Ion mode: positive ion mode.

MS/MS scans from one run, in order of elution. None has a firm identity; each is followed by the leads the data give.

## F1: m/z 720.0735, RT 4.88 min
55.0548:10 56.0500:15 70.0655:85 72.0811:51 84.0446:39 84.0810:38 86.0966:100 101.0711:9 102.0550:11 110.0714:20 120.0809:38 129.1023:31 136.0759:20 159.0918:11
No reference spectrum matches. No formula scored well. Fragments with one fitting formula: 159.0918 C10H11N2+, 136.0759 C8H10NO+, 129.1023 C6H13N2O+, 120.0809 C8H10N+, 110.0714 C5H8N3+, 102.0550 C4H8NO2+, 101.0711 C4H9N2O+, 86.0966 C5H12N+, 84.0810 C5H10N+, 84.0446 C4H6NO+, 72.0811 C4H10N+, 70.0655 C4H8N+, 56.0500 C3H6N+, 55.0548 C4H7+. Often a marker: 136.0759 (tyrosine immonium), 120.0809 (phenylalanine immonium), 110.0714 (histidine immonium); isomers are possible.

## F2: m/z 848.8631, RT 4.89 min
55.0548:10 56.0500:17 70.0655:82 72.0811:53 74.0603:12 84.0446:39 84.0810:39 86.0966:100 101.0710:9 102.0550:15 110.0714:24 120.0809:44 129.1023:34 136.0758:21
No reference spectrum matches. No formula scored well. Fragments with one fitting formula: 136.0758 C8H10NO+, 129.1023 C6H13N2O+, 120.0809 C8H10N+, 110.0714 C5H8N3+, 102.0550 C4H8NO2+, 101.0710 C4H9N2O+, 86.0966 C5H12N+, 84.0810 C5H10N+, 84.0446 C4H6NO+, 74.0603 C3H8NO+, 72.0811 C4H10N+, 70.0655 C4H8N+, 56.0500 C3H6N+, 55.0548 C4H7+. Often a marker: 136.0758 (tyrosine immonium), 120.0809 (phenylalanine immonium), 110.0714 (histidine immonium); isomers are possible.

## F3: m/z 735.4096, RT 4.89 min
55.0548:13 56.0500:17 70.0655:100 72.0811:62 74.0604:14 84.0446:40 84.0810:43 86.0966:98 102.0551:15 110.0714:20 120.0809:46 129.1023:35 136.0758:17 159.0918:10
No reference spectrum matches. No formula scored well. Fragments with one fitting formula: 159.0918 C10H11N2+, 136.0758 C8H10NO+, 129.1023 C6H13N2O+, 120.0809 C8H10N+, 110.0714 C5H8N3+, 102.0551 C4H8NO2+, 86.0966 C5H12N+, 84.0810 C5H10N+, 84.0446 C4H6NO+, 74.0604 C3H8NO+, 72.0811 C4H10N+, 70.0655 C4H8N+, 56.0500 C3H6N+, 55.0548 C4H7+. Often a marker: 136.0758 (tyrosine immonium), 120.0809 (phenylalanine immonium), 110.0714 (histidine immonium); isomers are possible.

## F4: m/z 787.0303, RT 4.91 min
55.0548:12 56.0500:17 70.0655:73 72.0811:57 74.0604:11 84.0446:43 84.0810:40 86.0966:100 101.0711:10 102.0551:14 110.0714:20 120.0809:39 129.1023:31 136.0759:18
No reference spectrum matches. No formula scored well. Fragments with one fitting formula: 136.0759 C8H10NO+, 129.1023 C6H13N2O+, 120.0809 C8H10N+, 110.0714 C5H8N3+, 102.0551 C4H8NO2+, 101.0711 C4H9N2O+, 86.0966 C5H12N+, 84.0810 C5H10N+, 84.0446 C4H6NO+, 74.0604 C3H8NO+, 72.0811 C4H10N+, 70.0655 C4H8N+, 56.0500 C3H6N+, 55.0548 C4H7+. Often a marker: 136.0759 (tyrosine immonium), 120.0809 (phenylalanine immonium), 110.0714 (histidine immonium); isomers are possible.

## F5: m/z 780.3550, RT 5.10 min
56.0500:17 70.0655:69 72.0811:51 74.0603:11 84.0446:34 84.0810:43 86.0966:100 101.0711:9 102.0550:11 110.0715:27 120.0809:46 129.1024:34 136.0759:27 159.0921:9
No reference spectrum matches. No formula scored well. Fragments with one fitting formula: 159.0921 C10H11N2+, 136.0759 C8H10NO+, 129.1024 C6H13N2O+, 120.0809 C8H10N+, 110.0715 C5H8N3+, 102.0550 C4H8NO2+, 101.0711 C4H9N2O+, 86.0966 C5H12N+, 84.0810 C5H10N+, 84.0446 C4H6NO+, 74.0603 C3H8NO+, 72.0811 C4H10N+, 70.0655 C4H8N+, 56.0500 C3H6N+. Often a marker: 136.0759 (tyrosine immonium), 120.0809 (phenylalanine immonium), 110.0715 (histidine immonium); isomers are possible.

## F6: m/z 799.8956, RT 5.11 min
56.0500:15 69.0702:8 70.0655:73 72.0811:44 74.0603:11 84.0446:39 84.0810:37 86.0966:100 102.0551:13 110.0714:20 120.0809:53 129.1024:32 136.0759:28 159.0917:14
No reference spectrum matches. No formula scored well. Fragments with one fitting formula: 159.0917 C10H11N2+, 136.0759 C8H10NO+, 129.1024 C6H13N2O+, 120.0809 C8H10N+, 110.0714 C5H8N3+, 102.0551 C4H8NO2+, 86.0966 C5H12N+, 84.0810 C5H10N+, 84.0446 C4H6NO+, 74.0603 C3H8NO+, 72.0811 C4H10N+, 70.0655 C4H8N+, 69.0702 C5H9+, 56.0500 C3H6N+. Often a marker: 136.0759 (tyrosine immonium), 120.0809 (phenylalanine immonium), 110.0714 (histidine immonium); isomers are possible.

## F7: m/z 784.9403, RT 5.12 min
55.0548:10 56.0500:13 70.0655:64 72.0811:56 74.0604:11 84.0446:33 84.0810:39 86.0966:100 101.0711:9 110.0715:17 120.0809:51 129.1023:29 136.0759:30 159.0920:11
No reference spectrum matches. No formula scored well. Fragments with one fitting formula: 159.0920 C10H11N2+, 136.0759 C8H10NO+, 129.1023 C6H13N2O+, 120.0809 C8H10N+, 110.0715 C5H8N3+, 101.0711 C4H9N2O+, 86.0966 C5H12N+, 84.0810 C5H10N+, 84.0446 C4H6NO+, 74.0604 C3H8NO+, 72.0811 C4H10N+, 70.0655 C4H8N+, 56.0500 C3H6N+, 55.0548 C4H7+. Often a marker: 136.0759 (tyrosine immonium), 120.0809 (phenylalanine immonium), 110.0715 (histidine immonium); isomers are possible.

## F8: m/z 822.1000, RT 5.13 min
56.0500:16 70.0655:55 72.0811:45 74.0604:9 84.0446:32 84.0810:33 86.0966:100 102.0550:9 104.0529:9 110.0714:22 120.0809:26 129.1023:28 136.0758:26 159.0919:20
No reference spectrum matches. No formula scored well. Fragments with one fitting formula: 159.0919 C10H11N2+, 136.0758 C8H10NO+, 129.1023 C6H13N2O+, 120.0809 C8H10N+, 110.0714 C5H8N3+, 102.0550 C4H8NO2+, 86.0966 C5H12N+, 84.0810 C5H10N+, 84.0446 C4H6NO+, 74.0604 C3H8NO+, 72.0811 C4H10N+, 70.0655 C4H8N+, 56.0500 C3H6N+. Often a marker: 159.0919 (tryptophan immonium), 136.0758 (tyrosine immonium), 120.0809 (phenylalanine immonium); isomers are possible.

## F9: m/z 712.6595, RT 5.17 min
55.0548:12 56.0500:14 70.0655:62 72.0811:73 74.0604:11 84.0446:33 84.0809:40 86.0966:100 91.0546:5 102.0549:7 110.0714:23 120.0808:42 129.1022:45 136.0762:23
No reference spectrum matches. Candidate ion formulas, none certain: C42H86N3O5+ (98% of fragment height). Fragments with one fitting formula: 136.0762 C8H10NO+, 120.0808 C8H10N+, 110.0714 C5H8N3+, 102.0549 C4H8NO2+, 91.0546 C7H7+, 86.0966 C5H12N+, 84.0809 C5H10N+, 84.0446 C4H6NO+, 74.0604 C3H8NO+, 72.0811 C4H10N+, 70.0655 C4H8N+, 56.0500 C3H6N+, 55.0548 C4H7+. Often a marker: 136.0762 (tyrosine immonium), 120.0808 (phenylalanine immonium), 110.0714 (histidine immonium); isomers are possible.

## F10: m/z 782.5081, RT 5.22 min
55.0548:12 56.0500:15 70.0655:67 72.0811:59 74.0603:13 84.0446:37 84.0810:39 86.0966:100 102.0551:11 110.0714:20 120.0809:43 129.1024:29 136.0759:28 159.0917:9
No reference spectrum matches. No formula scored well. Fragments with one fitting formula: 159.0917 C10H11N2+, 136.0759 C8H10NO+, 129.1024 C6H13N2O+, 120.0809 C8H10N+, 110.0714 C5H8N3+, 102.0551 C4H8NO2+, 86.0966 C5H12N+, 84.0810 C5H10N+, 84.0446 C4H6NO+, 74.0603 C3H8NO+, 72.0811 C4H10N+, 70.0655 C4H8N+, 56.0500 C3H6N+, 55.0548 C4H7+. Often a marker: 136.0759 (tyrosine immonium), 120.0809 (phenylalanine immonium), 110.0714 (histidine immonium); isomers are possible.

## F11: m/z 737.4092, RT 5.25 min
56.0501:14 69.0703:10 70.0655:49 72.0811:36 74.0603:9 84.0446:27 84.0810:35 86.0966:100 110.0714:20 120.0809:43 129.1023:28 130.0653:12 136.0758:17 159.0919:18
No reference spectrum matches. No formula scored well. Fragments with one fitting formula: 159.0919 C10H11N2+, 136.0758 C8H10NO+, 130.0653 C9H8N+, 129.1023 C6H13N2O+, 120.0809 C8H10N+, 110.0714 C5H8N3+, 86.0966 C5H12N+, 84.0810 C5H10N+, 84.0446 C4H6NO+, 74.0603 C3H8NO+, 72.0811 C4H10N+, 70.0655 C4H8N+, 69.0703 C5H9+, 56.0501 C3H6N+. Often a marker: 159.0919 (tryptophan immonium), 136.0758 (tyrosine immonium), 120.0809 (phenylalanine immonium); isomers are possible.

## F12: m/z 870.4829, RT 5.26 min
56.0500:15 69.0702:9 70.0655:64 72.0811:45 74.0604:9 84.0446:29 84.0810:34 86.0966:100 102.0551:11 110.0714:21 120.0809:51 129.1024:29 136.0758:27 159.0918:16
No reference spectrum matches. No formula scored well. Fragments with one fitting formula: 159.0918 C10H11N2+, 136.0758 C8H10NO+, 129.1024 C6H13N2O+, 120.0809 C8H10N+, 110.0714 C5H8N3+, 102.0551 C4H8NO2+, 86.0966 C5H12N+, 84.0810 C5H10N+, 84.0446 C4H6NO+, 74.0604 C3H8NO+, 72.0811 C4H10N+, 70.0655 C4H8N+, 69.0702 C5H9+, 56.0500 C3H6N+. Often a marker: 159.0918 (tryptophan immonium), 136.0758 (tyrosine immonium), 120.0809 (phenylalanine immonium); isomers are possible.

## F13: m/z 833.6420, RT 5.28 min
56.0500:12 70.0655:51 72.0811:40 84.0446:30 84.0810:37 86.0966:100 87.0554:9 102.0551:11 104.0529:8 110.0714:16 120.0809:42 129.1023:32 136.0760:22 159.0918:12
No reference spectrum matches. No formula scored well. Fragments with one fitting formula: 159.0918 C10H11N2+, 136.0760 C8H10NO+, 129.1023 C6H13N2O+, 120.0809 C8H10N+, 110.0714 C5H8N3+, 102.0551 C4H8NO2+, 87.0554 C3H7N2O+, 86.0966 C5H12N+, 84.0810 C5H10N+, 84.0446 C4H6NO+, 72.0811 C4H10N+, 70.0655 C4H8N+, 56.0500 C3H6N+. Often a marker: 136.0760 (tyrosine immonium), 120.0809 (phenylalanine immonium), 110.0714 (histidine immonium); isomers are possible.

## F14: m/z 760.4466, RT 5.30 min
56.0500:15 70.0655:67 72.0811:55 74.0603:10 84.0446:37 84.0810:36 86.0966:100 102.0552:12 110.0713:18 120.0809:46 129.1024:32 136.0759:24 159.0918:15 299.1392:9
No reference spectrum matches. No formula scored well. Fragments with one fitting formula: 159.0918 C10H11N2+, 136.0759 C8H10NO+, 129.1024 C6H13N2O+, 120.0809 C8H10N+, 110.0713 C5H8N3+, 102.0552 C4H8NO2+, 86.0966 C5H12N+, 84.0810 C5H10N+, 84.0446 C4H6NO+, 74.0603 C3H8NO+, 72.0811 C4H10N+, 70.0655 C4H8N+, 56.0500 C3H6N+. Often a marker: 136.0759 (tyrosine immonium), 120.0809 (phenylalanine immonium), 110.0713 (histidine immonium); isomers are possible.

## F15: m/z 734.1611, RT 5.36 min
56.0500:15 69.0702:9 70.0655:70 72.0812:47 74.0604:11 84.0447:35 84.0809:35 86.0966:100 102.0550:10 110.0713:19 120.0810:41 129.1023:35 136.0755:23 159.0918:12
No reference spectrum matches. No formula scored well. Fragments with one fitting formula: 159.0918 C10H11N2+, 129.1023 C6H13N2O+, 120.0810 C8H10N+, 110.0713 C5H8N3+, 102.0550 C4H8NO2+, 86.0966 C5H12N+, 84.0809 C5H10N+, 84.0447 C4H6NO+, 74.0604 C3H8NO+, 72.0812 C4H10N+, 70.0655 C4H8N+, 69.0702 C5H9+, 56.0500 C3H6N+. Often a marker: 120.0810 (phenylalanine immonium), 110.0713 (histidine immonium), 86.0966 (leucine or isoleucine immonium); isomers are possible.

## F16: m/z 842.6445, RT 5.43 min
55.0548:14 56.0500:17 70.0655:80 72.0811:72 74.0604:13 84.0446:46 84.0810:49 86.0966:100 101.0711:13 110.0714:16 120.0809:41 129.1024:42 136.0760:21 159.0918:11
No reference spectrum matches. No formula scored well. Fragments with one fitting formula: 159.0918 C10H11N2+, 136.0760 C8H10NO+, 129.1024 C6H13N2O+, 120.0809 C8H10N+, 110.0714 C5H8N3+, 101.0711 C4H9N2O+, 86.0966 C5H12N+, 84.0810 C5H10N+, 84.0446 C4H6NO+, 74.0604 C3H8NO+, 72.0811 C4H10N+, 70.0655 C4H8N+, 56.0500 C3H6N+, 55.0548 C4H7+. Often a marker: 136.0760 (tyrosine immonium), 120.0809 (phenylalanine immonium), 110.0714 (histidine immonium); isomers are possible.

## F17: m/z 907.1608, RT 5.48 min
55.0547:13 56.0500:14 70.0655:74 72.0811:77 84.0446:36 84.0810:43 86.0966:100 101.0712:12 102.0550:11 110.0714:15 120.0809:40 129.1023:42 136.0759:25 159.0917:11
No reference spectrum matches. No formula scored well. Fragments with one fitting formula: 159.0917 C10H11N2+, 136.0759 C8H10NO+, 129.1023 C6H13N2O+, 120.0809 C8H10N+, 110.0714 C5H8N3+, 102.0550 C4H8NO2+, 101.0712 C4H9N2O+, 86.0966 C5H12N+, 84.0810 C5H10N+, 84.0446 C4H6NO+, 72.0811 C4H10N+, 70.0655 C4H8N+, 56.0500 C3H6N+, 55.0547 C4H7+. Often a marker: 136.0759 (tyrosine immonium), 120.0809 (phenylalanine immonium), 110.0714 (histidine immonium); isomers are possible.

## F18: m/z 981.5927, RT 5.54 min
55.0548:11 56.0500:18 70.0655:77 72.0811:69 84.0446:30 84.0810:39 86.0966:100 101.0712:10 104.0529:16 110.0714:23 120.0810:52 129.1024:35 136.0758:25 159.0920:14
A weak lead: LPC 15:1, C23H46NO7P, [2M+Na]+. Another ion of the same compound would help confirm this. Estimated probability 0.54.
Annotated peaks: 136.0758: C8H10NO+ | 129.1024: C6H13N2O+ | 120.0810: C8H10N+ | 101.0712: C4H9N2O+ | 86.0966: C5H12N+ | 84.0810: C5H10N+ | 84.0446: C4H6NO+ | 72.0811: C4H10N+ | 70.0655: C4H8N+ | 56.0500: C3H6N+ | 55.0548: C4H7+

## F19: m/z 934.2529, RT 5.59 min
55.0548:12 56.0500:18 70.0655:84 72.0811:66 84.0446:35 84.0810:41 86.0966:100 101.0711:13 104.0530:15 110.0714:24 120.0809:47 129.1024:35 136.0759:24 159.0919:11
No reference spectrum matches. No formula scored well. Fragments with one fitting formula: 159.0919 C10H11N2+, 136.0759 C8H10NO+, 129.1024 C6H13N2O+, 120.0809 C8H10N+, 110.0714 C5H8N3+, 101.0711 C4H9N2O+, 86.0966 C5H12N+, 84.0810 C5H10N+, 84.0446 C4H6NO+, 72.0811 C4H10N+, 70.0655 C4H8N+, 56.0500 C3H6N+, 55.0548 C4H7+. Often a marker: 136.0759 (tyrosine immonium), 120.0809 (phenylalanine immonium), 110.0714 (histidine immonium); isomers are possible.

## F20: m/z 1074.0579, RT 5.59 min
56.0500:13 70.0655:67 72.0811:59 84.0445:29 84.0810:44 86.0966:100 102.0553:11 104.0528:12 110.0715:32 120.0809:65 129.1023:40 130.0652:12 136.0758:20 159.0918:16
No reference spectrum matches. No formula scored well. Fragments with one fitting formula: 159.0918 C10H11N2+, 136.0758 C8H10NO+, 130.0652 C9H8N+, 129.1023 C6H13N2O+, 120.0809 C8H10N+, 110.0715 C5H8N3+, 102.0553 C4H8NO2+, 86.0966 C5H12N+, 84.0810 C5H10N+, 84.0445 C4H6NO+, 72.0811 C4H10N+, 70.0655 C4H8N+, 56.0500 C3H6N+. Often a marker: 159.0918 (tryptophan immonium), 136.0758 (tyrosine immonium), 120.0809 (phenylalanine immonium); isomers are possible.

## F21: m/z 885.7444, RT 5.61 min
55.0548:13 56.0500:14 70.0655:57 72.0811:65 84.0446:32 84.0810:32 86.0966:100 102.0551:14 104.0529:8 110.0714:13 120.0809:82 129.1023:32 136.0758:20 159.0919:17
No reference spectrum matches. No formula scored well. Fragments with one fitting formula: 159.0919 C10H11N2+, 136.0758 C8H10NO+, 129.1023 C6H13N2O+, 120.0809 C8H10N+, 110.0714 C5H8N3+, 102.0551 C4H8NO2+, 86.0966 C5H12N+, 84.0810 C5H10N+, 84.0446 C4H6NO+, 72.0811 C4H10N+, 70.0655 C4H8N+, 56.0500 C3H6N+, 55.0548 C4H7+. Often a marker: 159.0919 (tryptophan immonium), 136.0758 (tyrosine immonium), 120.0809 (phenylalanine immonium); isomers are possible.

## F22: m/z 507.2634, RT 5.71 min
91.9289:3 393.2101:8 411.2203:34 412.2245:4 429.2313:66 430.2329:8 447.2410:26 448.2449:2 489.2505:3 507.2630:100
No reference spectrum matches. Candidate ion formulas, none certain: C25H39N4O5S+ (79% of fragment height). Mass differences fit C2H4O2 to 447.2410.

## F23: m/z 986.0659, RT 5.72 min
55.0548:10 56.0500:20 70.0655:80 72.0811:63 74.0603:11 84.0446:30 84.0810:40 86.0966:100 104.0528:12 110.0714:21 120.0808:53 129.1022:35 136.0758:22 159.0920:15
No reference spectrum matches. No formula scored well. Fragments with one fitting formula: 159.0920 C10H11N2+, 136.0758 C8H10NO+, 129.1022 C6H13N2O+, 120.0808 C8H10N+, 110.0714 C5H8N3+, 86.0966 C5H12N+, 84.0810 C5H10N+, 84.0446 C4H6NO+, 74.0603 C3H8NO+, 72.0811 C4H10N+, 70.0655 C4H8N+, 56.0500 C3H6N+, 55.0548 C4H7+. Often a marker: 159.0920 (tryptophan immonium), 136.0758 (tyrosine immonium), 120.0808 (phenylalanine immonium); isomers are possible.

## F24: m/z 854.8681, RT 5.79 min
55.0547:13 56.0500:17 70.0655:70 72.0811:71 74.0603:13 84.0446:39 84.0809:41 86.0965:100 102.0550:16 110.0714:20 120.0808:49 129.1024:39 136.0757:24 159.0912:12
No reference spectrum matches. No formula scored well. Fragments with one fitting formula: 159.0912 C10H11N2+, 136.0757 C8H10NO+, 129.1024 C6H13N2O+, 120.0808 C8H10N+, 110.0714 C5H8N3+, 102.0550 C4H8NO2+, 86.0965 C5H12N+, 84.0809 C5H10N+, 84.0446 C4H6NO+, 74.0603 C3H8NO+, 72.0811 C4H10N+, 70.0655 C4H8N+, 56.0500 C3H6N+, 55.0547 C4H7+. Often a marker: 136.0757 (tyrosine immonium), 120.0808 (phenylalanine immonium), 110.0714 (histidine immonium); isomers are possible.

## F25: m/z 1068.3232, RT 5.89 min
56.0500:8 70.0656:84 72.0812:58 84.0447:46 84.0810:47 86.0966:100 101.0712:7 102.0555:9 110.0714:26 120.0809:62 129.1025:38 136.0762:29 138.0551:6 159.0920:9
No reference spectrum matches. No formula scored well. Fragments with one fitting formula: 159.0920 C10H11N2+, 138.0551 C7H8NO2+, 136.0762 C8H10NO+, 129.1025 C6H13N2O+, 120.0809 C8H10N+, 110.0714 C5H8N3+, 102.0555 C4H8NO2+, 101.0712 C4H9N2O+, 86.0966 C5H12N+, 84.0810 C5H10N+, 84.0447 C4H6NO+, 72.0812 C4H10N+, 70.0656 C4H8N+, 56.0500 C3H6N+. Often a marker: 136.0762 (tyrosine immonium), 120.0809 (phenylalanine immonium), 110.0714 (histidine immonium); isomers are possible.

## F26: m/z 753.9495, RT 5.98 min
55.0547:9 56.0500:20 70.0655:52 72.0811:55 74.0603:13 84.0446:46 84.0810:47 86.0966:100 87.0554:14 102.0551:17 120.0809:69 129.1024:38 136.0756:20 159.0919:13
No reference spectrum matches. No formula scored well. Fragments with one fitting formula: 159.0919 C10H11N2+, 129.1024 C6H13N2O+, 120.0809 C8H10N+, 102.0551 C4H8NO2+, 87.0554 C3H7N2O+, 86.0966 C5H12N+, 84.0810 C5H10N+, 84.0446 C4H6NO+, 74.0603 C3H8NO+, 72.0811 C4H10N+, 70.0655 C4H8N+, 56.0500 C3H6N+, 55.0547 C4H7+. Often a marker: 120.0809 (phenylalanine immonium), 86.0966 (leucine or isoleucine immonium), 84.0810 (lysine or pipecolate immonium); isomers are possible.

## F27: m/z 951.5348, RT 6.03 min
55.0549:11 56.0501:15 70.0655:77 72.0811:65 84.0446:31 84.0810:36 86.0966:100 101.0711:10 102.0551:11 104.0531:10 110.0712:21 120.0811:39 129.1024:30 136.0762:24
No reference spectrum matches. No formula scored well. Fragments with one fitting formula: 136.0762 C8H10NO+, 129.1024 C6H13N2O+, 120.0811 C8H10N+, 110.0712 C5H8N3+, 102.0551 C4H8NO2+, 101.0711 C4H9N2O+, 86.0966 C5H12N+, 84.0810 C5H10N+, 84.0446 C4H6NO+, 72.0811 C4H10N+, 70.0655 C4H8N+, 56.0501 C3H6N+, 55.0549 C4H7+. Often a marker: 136.0762 (tyrosine immonium), 120.0811 (phenylalanine immonium), 110.0712 (histidine immonium); isomers are possible.

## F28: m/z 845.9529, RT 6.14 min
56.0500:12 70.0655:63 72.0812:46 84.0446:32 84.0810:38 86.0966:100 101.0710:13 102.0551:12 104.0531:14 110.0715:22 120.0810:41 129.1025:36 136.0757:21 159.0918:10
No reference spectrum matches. No formula scored well. Fragments with one fitting formula: 159.0918 C10H11N2+, 136.0757 C8H10NO+, 129.1025 C6H13N2O+, 120.0810 C8H10N+, 110.0715 C5H8N3+, 102.0551 C4H8NO2+, 101.0710 C4H9N2O+, 86.0966 C5H12N+, 84.0810 C5H10N+, 84.0446 C4H6NO+, 72.0812 C4H10N+, 70.0655 C4H8N+, 56.0500 C3H6N+. Often a marker: 136.0757 (tyrosine immonium), 120.0810 (phenylalanine immonium), 110.0715 (histidine immonium); isomers are possible.

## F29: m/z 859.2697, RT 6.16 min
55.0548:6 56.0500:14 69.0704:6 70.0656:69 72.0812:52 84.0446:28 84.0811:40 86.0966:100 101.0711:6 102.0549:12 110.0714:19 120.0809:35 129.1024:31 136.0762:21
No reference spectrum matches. No formula scored well. Fragments with one fitting formula: 136.0762 C8H10NO+, 129.1024 C6H13N2O+, 120.0809 C8H10N+, 110.0714 C5H8N3+, 102.0549 C4H8NO2+, 101.0711 C4H9N2O+, 86.0966 C5H12N+, 84.0811 C5H10N+, 84.0446 C4H6NO+, 72.0812 C4H10N+, 70.0656 C4H8N+, 69.0704 C5H9+, 56.0500 C3H6N+, 55.0548 C4H7+. Often a marker: 136.0762 (tyrosine immonium), 120.0809 (phenylalanine immonium), 110.0714 (histidine immonium); isomers are possible.
